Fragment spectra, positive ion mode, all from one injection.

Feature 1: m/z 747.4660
m/z 79.055: 10 C6H7+; 81.070: 15 C6H9+; 83.086: 10 C6H11+; 91.055: 10 C7H7+; 93.070: 20 C7H9+; 95.086: 17 C7H11+; 97.065: 9 C6H9O+; 105.070: 9 C8H9+; 107.086: 76 C8H11+; 109.065: 18 C7H9O+; 109.102: 21 C8H13+; 119.086: 11 C9H11+; 121.101: 15 C9H13+; 123.081: 35 C8H11O+; 125.096: 100 C8H13O+; 133.101: 15 C10H13+; 135.080: 18 C9H11O+; 135.117: 10 C10H15+; 137.096: 11 C9H13O+; 149.096: 77 C10H13O+; 153.091: 32 C9H13O2+; 159.117: 10 C12H15+; 163.112: 10 C11H15O+; 171.102: 16 C9H15O3+; 177.128: 9 C12H17O+; 247.169: 19 C16H23O2+; 319.228: 9 C20H31O3+; 639.427: 9 C39H59O7+.
Assignment: Tentative composition C42H67O11+. A better scan would help confirm this. (p = 0.77). It comes off at 13.1 min.

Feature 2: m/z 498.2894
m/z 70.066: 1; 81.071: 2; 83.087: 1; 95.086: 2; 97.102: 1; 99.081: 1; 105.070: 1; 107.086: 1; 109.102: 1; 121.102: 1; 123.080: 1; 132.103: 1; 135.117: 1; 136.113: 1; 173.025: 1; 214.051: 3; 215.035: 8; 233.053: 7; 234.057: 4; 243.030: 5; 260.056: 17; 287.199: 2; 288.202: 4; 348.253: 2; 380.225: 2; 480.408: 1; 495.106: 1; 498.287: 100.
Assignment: Small ions: 121.102 C9H13+, 105.070 C8H9+, 95.086 C7H11+. It comes off at 13.5 min.

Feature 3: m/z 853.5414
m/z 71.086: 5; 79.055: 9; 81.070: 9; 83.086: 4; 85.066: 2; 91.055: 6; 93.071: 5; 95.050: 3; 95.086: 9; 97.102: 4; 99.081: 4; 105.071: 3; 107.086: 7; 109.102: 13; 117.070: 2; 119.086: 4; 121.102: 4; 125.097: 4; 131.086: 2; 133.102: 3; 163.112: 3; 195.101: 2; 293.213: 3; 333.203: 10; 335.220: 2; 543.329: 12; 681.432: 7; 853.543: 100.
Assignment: Small ions: 163.112 C11H15O+, 133.102 C10H13+, 131.086 C10H11+, 119.086 C9H11+, 117.070 C9H9+, 109.102 C8H13+, 107.086 C8H11+, 95.086 C7H11+, 91.055 C7H7+, 81.070 C6H9+, 79.055 C6H7+. It comes off at 14.0 min.

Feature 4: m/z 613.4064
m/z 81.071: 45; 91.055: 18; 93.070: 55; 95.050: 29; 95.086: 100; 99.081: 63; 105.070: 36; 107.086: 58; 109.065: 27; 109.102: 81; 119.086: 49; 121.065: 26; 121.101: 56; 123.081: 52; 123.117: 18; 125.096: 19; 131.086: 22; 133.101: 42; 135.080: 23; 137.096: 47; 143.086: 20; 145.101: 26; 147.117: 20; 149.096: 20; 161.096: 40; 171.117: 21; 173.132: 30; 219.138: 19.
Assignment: Small ions: 173.132 C13H17+, 171.117 C13H15+, 149.096 C10H13O+, 147.117 C11H15+, 145.101 C11H13+, 143.086 C11H11+, 137.096 C9H13O+, 135.080 C9H11O+, 133.101 C10H13+, 131.086 C10H11+, 125.096 C8H13O+, 123.117 C9H15+, 123.081 C8H11O+, 121.101 C9H13+, 121.065 C8H9O+, 119.086 C9H11+, 109.102 C8H13+, 109.065 C7H9O+, 107.086 C8H11+, 105.070 C8H9+, 99.081 C6H11O+, 95.086 C7H11+, 95.050 C6H7O+, 93.070 C7H9+, 91.055 C7H7+. Formula candidates: C30H62O10P+, score 0.14; C35H58NaO7+, score 0.09; C32H57N2O9+, score 0.09. It comes off at 13.4 min.

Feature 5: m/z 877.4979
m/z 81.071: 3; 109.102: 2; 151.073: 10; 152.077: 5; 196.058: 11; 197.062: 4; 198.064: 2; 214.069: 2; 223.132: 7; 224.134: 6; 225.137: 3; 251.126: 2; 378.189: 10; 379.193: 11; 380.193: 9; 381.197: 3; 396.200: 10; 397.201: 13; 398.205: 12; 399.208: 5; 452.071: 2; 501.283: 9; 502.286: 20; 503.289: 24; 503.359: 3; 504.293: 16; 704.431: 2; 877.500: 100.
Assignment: Unassigned. It comes off at 12.2 min.

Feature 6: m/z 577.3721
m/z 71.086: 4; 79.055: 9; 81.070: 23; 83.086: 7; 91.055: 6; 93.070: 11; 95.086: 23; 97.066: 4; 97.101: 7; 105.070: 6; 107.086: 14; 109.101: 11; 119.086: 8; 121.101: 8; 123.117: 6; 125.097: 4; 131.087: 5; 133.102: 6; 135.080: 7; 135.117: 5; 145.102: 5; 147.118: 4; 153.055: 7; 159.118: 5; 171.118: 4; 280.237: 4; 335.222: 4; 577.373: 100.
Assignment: Small ions: 159.118 C12H15+, 153.055 C8H9O3+, 135.117 C10H15+, 135.080 C9H11O+, 123.117 C9H15+, 121.101 C9H13+, 119.086 C9H11+, 109.101 C8H13+, 107.086 C8H11+, 105.070 C8H9+, 97.101 C7H13+, 95.086 C7H11+, 93.070 C7H9+, 83.086 C6H11+, 81.070 C6H9+. It comes off at 12.8 min.

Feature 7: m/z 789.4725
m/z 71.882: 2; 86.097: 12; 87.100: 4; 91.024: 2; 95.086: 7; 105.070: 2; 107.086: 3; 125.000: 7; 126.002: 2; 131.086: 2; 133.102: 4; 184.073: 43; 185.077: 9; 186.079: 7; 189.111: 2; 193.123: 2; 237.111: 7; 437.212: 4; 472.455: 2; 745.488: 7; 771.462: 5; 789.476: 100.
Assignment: Mass differences fit H2O to 771.462. Small ions: 133.102 C10H13+, 107.086 C8H11+. It comes off at 12.6 min.

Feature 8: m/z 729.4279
m/z 79.055: 3 C6H7+; 81.070: 3 C6H9+; 91.055: 2 C7H7+; 93.071: 3 C7H9+; 95.086: 4 C7H11+; 97.102: 2; 107.086: 5 C8H11+; 109.102: 3 C8H13+; 119.086: 2; 121.101: 2; 123.081: 2; 135.080: 2; 137.096: 2; 248.126: 2; 249.129: 3; 273.148: 2; 274.149: 2; 473.284: 2; 501.281: 10; 502.286: 34; 503.289: 54 C28H41NO7+•; 504.291: 60; 504.366: 3 C28H51NNaO5+; 666.395: 2; 668.416: 16 C37H59NNaO8+; 684.438: 2; 685.439: 15 C37H62N2NaO8+; 729.427: 100 C38H62N2NaO10+ (precursor).
Assignment: Tentative composition C38H62N2NaO10+. (p = 0.51). It comes off at 12.1 min.

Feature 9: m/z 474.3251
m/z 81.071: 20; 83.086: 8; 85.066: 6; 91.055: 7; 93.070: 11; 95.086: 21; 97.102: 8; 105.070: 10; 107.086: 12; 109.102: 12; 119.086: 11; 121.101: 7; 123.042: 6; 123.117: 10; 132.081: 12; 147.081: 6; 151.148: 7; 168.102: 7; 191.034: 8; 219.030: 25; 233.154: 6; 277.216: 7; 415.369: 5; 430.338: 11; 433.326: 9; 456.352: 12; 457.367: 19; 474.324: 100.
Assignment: Small ions: 168.102 C9H14NO2+, 151.148 C11H19+, 132.081 C9H10N+, 123.117 C9H15+, 121.101 C9H13+, 119.086 C9H11+, 109.102 C8H13+, 107.086 C8H11+, 105.070 C8H9+, 95.086 C7H11+, 93.070 C7H9+, 91.055 C7H7+. It comes off at 13.9 min.

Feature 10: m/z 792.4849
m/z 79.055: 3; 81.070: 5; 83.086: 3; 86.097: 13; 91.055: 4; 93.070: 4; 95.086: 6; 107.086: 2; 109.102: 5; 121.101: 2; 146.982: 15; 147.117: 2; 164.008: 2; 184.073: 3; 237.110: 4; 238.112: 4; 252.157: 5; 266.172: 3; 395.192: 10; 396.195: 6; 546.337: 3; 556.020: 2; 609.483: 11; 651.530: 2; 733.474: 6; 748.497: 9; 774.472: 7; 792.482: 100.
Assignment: Mass differences fit CO2 to 748.497. Small ions: 147.117 C11H15+, 121.101 C9H13+, 109.102 C8H13+, 107.086 C8H11+, 95.086 C7H11+, 93.070 C7H9+, 91.055 C7H7+, 83.086 C6H11+, 81.070 C6H9+. It comes off at 13.5 min.

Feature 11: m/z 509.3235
m/z 81.070: 58 C6H9+; 83.050: 69 C5H7O+; 91.055: 42 C7H7+; 93.070: 73 C7H9+; 95.086: 79 C7H11+; 105.070: 63 C8H9+; 107.086: 100 C8H11+; 109.065: 43 C7H9O+; 109.101: 48 C8H13+; 119.086: 76 C9H11+; 121.065: 43 C8H9O+; 121.101: 65 C9H13+; 123.081: 52 C8H11O+; 131.086: 40 C10H11+; 133.101: 56 C10H13+; 135.080: 48 C9H11O+; 145.101: 67 C11H13+; 147.117: 40 C11H15+; 149.096: 44 C10H13O+; 157.101: 32 C12H13+; 159.117: 47 C12H15+; 161.096: 38 C11H13O+; 163.112: 49 C11H15O+; 171.117: 34 C13H15+; 173.132: 52 C13H17+; 187.112: 56 C13H15O+; 201.127: 37 C14H17O+; 491.255: 33.
Assignment: Tentative composition C32H45O5+. (p = 0.79). It comes off at 12.3 min.

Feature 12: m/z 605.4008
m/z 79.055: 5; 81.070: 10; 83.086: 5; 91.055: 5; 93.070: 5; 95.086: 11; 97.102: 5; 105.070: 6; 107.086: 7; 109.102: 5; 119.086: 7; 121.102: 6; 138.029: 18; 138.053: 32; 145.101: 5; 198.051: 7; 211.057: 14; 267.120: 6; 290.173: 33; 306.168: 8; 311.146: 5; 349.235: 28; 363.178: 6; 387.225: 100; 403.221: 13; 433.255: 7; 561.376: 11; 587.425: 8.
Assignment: Small ions: 121.102 C9H13+, 119.086 C9H11+, 107.086 C8H11+, 105.070 C8H9+, 97.102 C7H13+, 95.086 C7H11+, 93.070 C7H9+, 81.070 C6H9+. It comes off at 13.9 min.

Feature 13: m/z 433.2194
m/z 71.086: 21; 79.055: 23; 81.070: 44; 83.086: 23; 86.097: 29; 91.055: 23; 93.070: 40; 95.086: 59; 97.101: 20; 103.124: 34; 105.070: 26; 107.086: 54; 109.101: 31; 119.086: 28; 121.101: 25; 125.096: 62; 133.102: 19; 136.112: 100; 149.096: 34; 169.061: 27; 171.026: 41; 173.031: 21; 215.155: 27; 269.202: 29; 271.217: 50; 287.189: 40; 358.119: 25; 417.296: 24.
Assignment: Small ions: 169.061 C7H9N2O3+, 149.096 C10H13O+, 136.112 C9H14N+, 133.102 C10H13+, 125.096 C8H13O+, 121.101 C9H13+, 119.086 C9H11+, 109.101 C8H13+, 107.086 C8H11+, 105.070 C8H9+, 103.124 C5H15N2+, 97.101 C7H13+, 95.086 C7H11+, 93.070 C7H9+, 91.055 C7H7+, 86.097 C5H12N+, 83.086 C6H11+, 81.070 C6H9+. Formula candidates: C20H29N6O5+, score 0.19. It comes off at 12.6 min.

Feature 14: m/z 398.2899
m/z 74.061: 17 C3H8NO+; 81.071: 16 C6H9+; 82.029: 8 C4H4NO+; 82.066: 6 C5H8N+; 83.086: 10 C6H11+; 84.045: 7 C4H6NO+; 93.070: 6 C7H9+; 95.086: 14 C7H11+; 96.045: 6 C5H6NO+; 97.102: 7 C7H13+; 100.040: 7 C4H6NO2+; 102.055: 56 C4H8NO2+; 103.059: 13; 108.045: 10 C6H6NO+; 109.102: 9 C8H13+; 118.087: 8 C5H12NO2+; 121.101: 7 C9H13+; 126.055: 14 C6H8NO2+; 127.059: 5; 144.066: 64 C6H10NO3+; 145.069: 22; 162.076: 100 C6H12NO4+; 163.080: 36; 310.274: 16 C19H36NO2+; 311.278: 100; 312.260: 5; 339.272: 10; 381.282: 25.
Assignment: Ion C22H40NO5+, likely [M+H]+ of C22H39NO5; structure open. (p = 0.76). It comes off at 13.0 min.

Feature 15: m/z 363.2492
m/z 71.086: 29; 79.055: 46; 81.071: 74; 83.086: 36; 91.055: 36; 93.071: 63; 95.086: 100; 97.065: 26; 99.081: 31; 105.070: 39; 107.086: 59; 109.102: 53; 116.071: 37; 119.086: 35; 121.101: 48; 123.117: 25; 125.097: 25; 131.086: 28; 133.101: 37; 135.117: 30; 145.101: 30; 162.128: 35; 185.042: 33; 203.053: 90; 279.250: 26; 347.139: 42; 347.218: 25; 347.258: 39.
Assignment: Small ions: 162.128 C11H16N+, 145.101 C11H13+, 135.117 C10H15+, 133.101 C10H13+, 131.086 C10H11+, 123.117 C9H15+, 121.101 C9H13+, 119.086 C9H11+, 116.071 C5H10NO2+, 109.102 C8H13+, 107.086 C8H11+, 105.070 C8H9+, 99.081 C6H11O+, 97.065 C6H9O+, 95.086 C7H11+, 91.055 C7H7+, 79.055 C6H7+. It comes off at 12.1 min.

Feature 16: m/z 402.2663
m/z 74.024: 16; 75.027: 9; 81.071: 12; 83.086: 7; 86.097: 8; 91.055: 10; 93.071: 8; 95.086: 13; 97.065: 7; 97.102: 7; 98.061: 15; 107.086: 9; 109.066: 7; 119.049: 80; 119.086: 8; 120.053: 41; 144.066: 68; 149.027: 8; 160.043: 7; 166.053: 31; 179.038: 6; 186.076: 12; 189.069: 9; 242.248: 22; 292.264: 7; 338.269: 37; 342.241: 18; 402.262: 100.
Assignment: Small ions: 144.066 C6H10NO3+, 119.086 C9H11+, 107.086 C8H11+, 97.065 C6H9O+, 95.086 C7H11+. It comes off at 12.2 min.

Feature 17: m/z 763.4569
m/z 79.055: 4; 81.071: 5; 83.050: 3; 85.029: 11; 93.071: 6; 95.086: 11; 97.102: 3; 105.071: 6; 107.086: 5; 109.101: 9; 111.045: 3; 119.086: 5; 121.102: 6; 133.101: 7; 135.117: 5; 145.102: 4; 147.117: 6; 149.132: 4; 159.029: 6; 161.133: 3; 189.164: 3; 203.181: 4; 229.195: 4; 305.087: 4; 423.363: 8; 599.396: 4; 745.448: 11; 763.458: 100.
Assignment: Mass differences fit H2O to 745.448. Small ions: 161.133 C12H17+, 159.029 C6H7O5+, 149.132 C11H17+, 147.117 C11H15+, 145.102 C11H13+, 135.117 C10H15+, 133.101 C10H13+, 121.102 C9H13+, 119.086 C9H11+, 109.101 C8H13+, 85.029 C4H5O2+. It comes off at 12.6 min.

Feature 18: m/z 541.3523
m/z 81.071: 51 C6H9+; 83.050: 70 C5H7O+; 91.055: 35 C7H7+; 93.070: 91 C7H9+; 95.086: 61 C7H11+; 105.070: 48 C8H9+; 107.086: 67 C8H11+; 109.065: 39 C7H9O+; 109.102: 38 C8H13+; 119.086: 56 C9H11+; 121.065: 59 C8H9O+; 121.101: 51 C9H13+; 123.081: 100 C8H11O+; 125.096: 33 C8H13O+; 127.039: 59 C6H7O3+; 131.086: 28 C10H11+; 133.101: 35 C10H13+; 141.091: 54 C8H13O2+; 145.101: 37 C11H13+; 147.117: 36 C11H15+; 149.096: 30 C10H13O+; 159.117: 26 C12H15+; 163.112: 46 C11H15O+; 169.086: 26 C9H13O3+; 173.132: 29 C13H17+; 187.112: 38 C13H15O+; 189.127: 26 C13H17O+; 541.360: 30.
Assignment: Ion C33H49O6+, likely [M+H]+ of C33H48O6; structure open. (p = 0.74). It comes off at 12.1 min.
Possible structures for C33H48O6 [M+H]+ (probability): Leptomycin, CCC(C=CC1OC(=O)C=CC1C)=CC(C)CC=CC(C)=CC(C)C(=O)C(C)C(O)C(C)CC(C)=CC(=O)O 0.19; none of these 0.81

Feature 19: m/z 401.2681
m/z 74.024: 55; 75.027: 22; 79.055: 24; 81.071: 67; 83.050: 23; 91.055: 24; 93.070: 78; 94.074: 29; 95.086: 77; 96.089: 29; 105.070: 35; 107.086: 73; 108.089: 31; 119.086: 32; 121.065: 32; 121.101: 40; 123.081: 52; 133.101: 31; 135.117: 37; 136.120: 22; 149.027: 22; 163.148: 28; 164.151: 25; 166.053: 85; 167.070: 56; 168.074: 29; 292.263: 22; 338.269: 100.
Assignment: Small ions: 167.070 C9H11O3+, 163.148 C12H19+, 135.117 C10H15+, 133.101 C10H13+, 123.081 C8H11O+, 121.101 C9H13+, 121.065 C8H9O+, 119.086 C9H11+, 107.086 C8H11+, 105.070 C8H9+, 95.086 C7H11+, 93.070 C7H9+, 91.055 C7H7+, 79.055 C6H7+. It comes off at 12.6 min.

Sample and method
Organism or sample type: Streptomyces clavuligerus
Mass spectrometer: Q Exactive
Sample: extract: methanol; genotype: nocE overexpression
Dataset: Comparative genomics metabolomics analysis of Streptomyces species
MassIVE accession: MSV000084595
